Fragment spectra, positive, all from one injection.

dict(spectrum_id="S1", selected_ion_mz=585.2327, productMz=[65.0395, 93.0339, 110.0365, 111.0445, 121.0280, 125.0599, 151.0392, 153.0547, 167.0706, 240.0780, 249.0905, 253.0858, 253.1217, 254.0931, 281.0810, 281.1170, 283.0967, 284.1039, 285.1126, 295.0956, 298.1182, 299.1289, 309.1100, 310.1201, 313.1068, 313.1435, 327.1225, 328.1301, 331.1538, 341.1373, 357.1316, 359.1487, 371.1488, 389.1584], ab=[4.7, 3.7, 4.7, 6.9, 6.3, 8.4, 24.3, 28.9, 3.6, 5.6, 3.7, 22.1, 8.3, 2.2, 3.9, 8.1, 9.7, 3.8, 4.2, 2.1, 2.1, 10.7, 6.6, 4.8, 15.7, 6.7, 24.6, 2.2, 3.6, 4.4, 3.2, 100.0, 6.1, 6.1], annotation=["C5H5+", "", "", "C6H7O2+", "C7H5O2+", "C7H9O2+", "C8H7O3+", "C8H9O3+", "", "", "", "C16H13O3+", "C17H17O2+", "", "", "C18H17O3+", "C17H15O4+", "", "C17H17O4+", "", "", "C18H19O4+", "", "", "C18H17O5+", "C19H21O4+", "C19H19O5+", "", "", "C20H21O5+", "", "C20H23O6+", "C21H23O6+", "C21H25O7+ loss of C10H12O4"])
Assignment: Likely formula C31H36O11 ([M+H]+, ion C31H37O11+). CE 27.5.
Possible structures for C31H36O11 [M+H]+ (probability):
COc1cc(C(=O)C(CO)Oc2c(OC)cc(C3Oc4c(OC)cc(CCCO)cc4C3CO)cc2OC)ccc1O (in silico), p=15%
other, p=85%

dict(spectrum_id="S2", selected_ion_mz=585.2587, productMz=[99.0445, 176.0707, 178.0860, 192.0655, 292.0963, 306.0766, 320.0918, 321.0993, 336.1228, 359.1483, 390.1714, 567.2487, 585.2597], ab=[2.8, 2.6, 2.7, 5.5, 10.7, 2.9, 12.5, 33.7, 100.0, 5.1, 4.2, 43.7, 16.3], annotation=["", "", "", "C10H10NO3+", "C18H14NO3+", "", "C19H14NO4+", "C19H15NO4+•", "C20H18NO4+", "C20H23O6+", "C24H24NO4+ loss of C10H13NO3", "C34H35N2O6+ loss of H2O", "precursor"])
Assignment: Ion formula probably C34H37N2O7+. CE 27.5.

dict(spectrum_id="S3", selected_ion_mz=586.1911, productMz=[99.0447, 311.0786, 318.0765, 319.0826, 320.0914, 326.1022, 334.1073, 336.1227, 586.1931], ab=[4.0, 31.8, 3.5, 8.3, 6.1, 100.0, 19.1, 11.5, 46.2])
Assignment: Candidate ion formulas, none certain: C29H32NO12+ (100% of fragment height). Assuming C29H32NO12+: assigned ions: 336.1227 C20H18NO4+, 334.1073 C20H16NO4+, 326.1022 C18H16NO5+, 320.0914 C19H14NO4+, 319.0826 C16H15O7+, 99.0447 C5H7O2+. CE 27.5.

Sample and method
Source given for the study: Coptis chinensis
Mass spectrometer: Q Exactive
Data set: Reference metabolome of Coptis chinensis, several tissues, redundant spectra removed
